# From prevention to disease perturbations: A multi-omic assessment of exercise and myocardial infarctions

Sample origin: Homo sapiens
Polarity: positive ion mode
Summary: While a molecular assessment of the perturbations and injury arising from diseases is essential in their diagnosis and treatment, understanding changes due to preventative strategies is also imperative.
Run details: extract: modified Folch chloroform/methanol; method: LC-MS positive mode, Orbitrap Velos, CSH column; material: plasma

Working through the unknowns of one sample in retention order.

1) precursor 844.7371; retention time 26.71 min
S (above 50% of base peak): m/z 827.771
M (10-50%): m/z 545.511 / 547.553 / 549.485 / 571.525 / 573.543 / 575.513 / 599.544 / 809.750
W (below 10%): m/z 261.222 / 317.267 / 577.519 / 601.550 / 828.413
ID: The ion is C53H98NO6+.

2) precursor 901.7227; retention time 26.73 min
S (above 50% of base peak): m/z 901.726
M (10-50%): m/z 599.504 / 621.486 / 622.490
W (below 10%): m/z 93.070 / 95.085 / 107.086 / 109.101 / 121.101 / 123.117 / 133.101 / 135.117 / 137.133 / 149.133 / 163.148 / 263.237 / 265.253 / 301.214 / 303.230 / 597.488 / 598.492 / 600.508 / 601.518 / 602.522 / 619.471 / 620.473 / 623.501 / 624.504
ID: Tentative composition C57H98NaO6+.
Assigned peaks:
  95.085 = C7H11+
  109.101 = C8H13+
  121.101 = C9H13+
  123.117 = C9H15+
  135.117 = C10H15+
  263.237 = C18H31O+
  303.230 = C18H32NaO2+
  597.488 = C39H65O4+
  599.504 = C39H67O4+
  901.726 = C57H98NaO6+ (precursor)

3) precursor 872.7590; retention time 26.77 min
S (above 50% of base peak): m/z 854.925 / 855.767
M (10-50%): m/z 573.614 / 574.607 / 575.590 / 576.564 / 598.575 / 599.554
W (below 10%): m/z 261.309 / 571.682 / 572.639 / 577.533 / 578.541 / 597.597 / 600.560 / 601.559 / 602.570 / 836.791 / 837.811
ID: Tentative composition C55H100NO6+. The selected precursor is its M+2 isotope peak.

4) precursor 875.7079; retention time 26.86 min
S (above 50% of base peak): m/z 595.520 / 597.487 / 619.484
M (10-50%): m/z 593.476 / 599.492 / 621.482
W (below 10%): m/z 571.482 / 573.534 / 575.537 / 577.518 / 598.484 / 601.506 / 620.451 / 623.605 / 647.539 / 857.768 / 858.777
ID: The ion is C55H96NaO6+. Class: Glycerolipids. This scan alone may not settle the call.
Assigned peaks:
  571.482 = C39H64NaO+

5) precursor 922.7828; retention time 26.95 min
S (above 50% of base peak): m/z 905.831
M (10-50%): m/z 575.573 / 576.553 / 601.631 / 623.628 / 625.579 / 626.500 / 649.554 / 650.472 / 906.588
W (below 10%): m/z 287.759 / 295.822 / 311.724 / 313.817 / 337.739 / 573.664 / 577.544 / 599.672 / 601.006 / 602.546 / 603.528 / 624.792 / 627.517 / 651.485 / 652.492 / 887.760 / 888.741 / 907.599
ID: Tentative composition C59H104NO6+.

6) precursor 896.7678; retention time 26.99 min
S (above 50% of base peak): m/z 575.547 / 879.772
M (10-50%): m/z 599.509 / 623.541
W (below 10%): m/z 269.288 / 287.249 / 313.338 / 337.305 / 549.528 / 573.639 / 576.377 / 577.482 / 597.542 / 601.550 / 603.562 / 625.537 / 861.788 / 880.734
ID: The ion is C57H102NO6+.

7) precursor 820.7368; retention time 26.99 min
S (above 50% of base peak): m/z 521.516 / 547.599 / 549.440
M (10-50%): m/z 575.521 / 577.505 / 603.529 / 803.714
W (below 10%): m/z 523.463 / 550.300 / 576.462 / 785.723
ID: Tentative composition C51H98NO6+. Class: Glycerolipids.
Assigned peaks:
  549.440 = C33H59NO5+•
  577.505 = C36H67NO4+•
  803.714 = C51H95O6+ loss of NH3

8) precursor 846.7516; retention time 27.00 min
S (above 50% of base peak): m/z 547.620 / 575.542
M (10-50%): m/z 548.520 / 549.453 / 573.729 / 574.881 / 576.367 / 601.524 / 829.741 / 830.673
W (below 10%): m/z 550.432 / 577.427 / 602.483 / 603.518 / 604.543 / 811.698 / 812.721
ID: Likely formula C53H96O6 ([M+NH4]+, ion C53H100NO6+).

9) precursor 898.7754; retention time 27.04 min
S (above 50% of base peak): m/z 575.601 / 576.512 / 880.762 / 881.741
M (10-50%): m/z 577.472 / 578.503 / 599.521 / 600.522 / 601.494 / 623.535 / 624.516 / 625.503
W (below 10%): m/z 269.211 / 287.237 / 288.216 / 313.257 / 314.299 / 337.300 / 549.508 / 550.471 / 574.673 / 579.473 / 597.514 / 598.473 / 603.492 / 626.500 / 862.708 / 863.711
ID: Tentative composition C57H102NO6+. The selected precursor is its M+2 isotope peak.

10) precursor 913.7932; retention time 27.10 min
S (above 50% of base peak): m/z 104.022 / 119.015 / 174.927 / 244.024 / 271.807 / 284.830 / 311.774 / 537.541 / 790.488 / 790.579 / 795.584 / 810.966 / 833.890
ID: Tentative composition C57H105N2O6+. Another ion of the same compound would help confirm this.

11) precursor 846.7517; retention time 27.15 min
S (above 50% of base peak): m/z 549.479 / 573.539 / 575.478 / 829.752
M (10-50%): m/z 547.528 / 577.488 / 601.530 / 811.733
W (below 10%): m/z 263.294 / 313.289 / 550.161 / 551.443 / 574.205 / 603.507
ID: Tentative composition C53H100NO6+.

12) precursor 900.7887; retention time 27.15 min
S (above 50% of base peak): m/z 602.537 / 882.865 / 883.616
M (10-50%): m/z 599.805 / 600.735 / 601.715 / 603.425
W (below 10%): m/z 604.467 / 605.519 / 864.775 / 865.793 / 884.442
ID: Tentative composition C57H104NO6+. The selected precursor is its M+2 isotope peak.

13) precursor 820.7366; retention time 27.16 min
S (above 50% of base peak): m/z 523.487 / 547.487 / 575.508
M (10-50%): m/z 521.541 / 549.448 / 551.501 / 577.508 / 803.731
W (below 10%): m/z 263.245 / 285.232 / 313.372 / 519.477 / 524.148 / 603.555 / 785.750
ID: The ion is C51H98NO6+. Much of the strong signal is not assigned to this ion.

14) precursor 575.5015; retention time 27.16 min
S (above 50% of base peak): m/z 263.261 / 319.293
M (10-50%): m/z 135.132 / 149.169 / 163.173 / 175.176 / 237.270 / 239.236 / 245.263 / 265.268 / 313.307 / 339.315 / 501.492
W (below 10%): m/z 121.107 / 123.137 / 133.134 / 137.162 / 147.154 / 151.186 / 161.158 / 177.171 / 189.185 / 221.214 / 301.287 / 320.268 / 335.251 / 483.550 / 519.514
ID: Tentative composition C37H67O4+.

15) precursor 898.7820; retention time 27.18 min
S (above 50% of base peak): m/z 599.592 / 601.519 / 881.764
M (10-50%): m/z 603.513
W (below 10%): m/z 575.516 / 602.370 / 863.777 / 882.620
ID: The ion is C57H104NO6+. This scan alone may not settle the call.

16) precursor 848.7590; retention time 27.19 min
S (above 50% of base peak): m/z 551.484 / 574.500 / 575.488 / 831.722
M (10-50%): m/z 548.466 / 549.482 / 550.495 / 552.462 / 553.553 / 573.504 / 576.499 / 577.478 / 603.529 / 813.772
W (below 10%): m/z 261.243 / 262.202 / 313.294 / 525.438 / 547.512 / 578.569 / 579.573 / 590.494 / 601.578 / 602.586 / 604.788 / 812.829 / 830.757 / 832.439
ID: Tentative composition C53H100NO6+. The selected precursor is its M+2 isotope peak.

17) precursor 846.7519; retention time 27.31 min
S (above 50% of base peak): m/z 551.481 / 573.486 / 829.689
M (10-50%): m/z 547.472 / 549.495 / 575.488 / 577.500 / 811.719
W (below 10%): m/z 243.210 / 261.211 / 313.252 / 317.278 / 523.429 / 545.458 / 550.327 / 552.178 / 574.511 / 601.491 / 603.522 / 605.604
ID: The ion is C53H100NO6+.

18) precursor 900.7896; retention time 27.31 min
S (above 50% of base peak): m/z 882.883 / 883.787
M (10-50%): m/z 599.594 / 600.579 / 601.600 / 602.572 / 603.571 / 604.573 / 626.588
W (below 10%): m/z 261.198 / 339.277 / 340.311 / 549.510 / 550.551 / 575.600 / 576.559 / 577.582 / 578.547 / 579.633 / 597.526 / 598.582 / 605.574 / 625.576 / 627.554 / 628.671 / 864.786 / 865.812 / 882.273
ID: Tentative composition C57H104NO6+. The selected precursor is its M+2 isotope peak.

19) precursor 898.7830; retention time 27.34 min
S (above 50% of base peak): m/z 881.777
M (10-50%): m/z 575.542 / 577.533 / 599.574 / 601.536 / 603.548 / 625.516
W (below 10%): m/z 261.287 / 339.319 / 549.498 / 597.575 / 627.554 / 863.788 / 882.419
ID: The ion is C57H104NO6+. This scan alone may not settle the call.
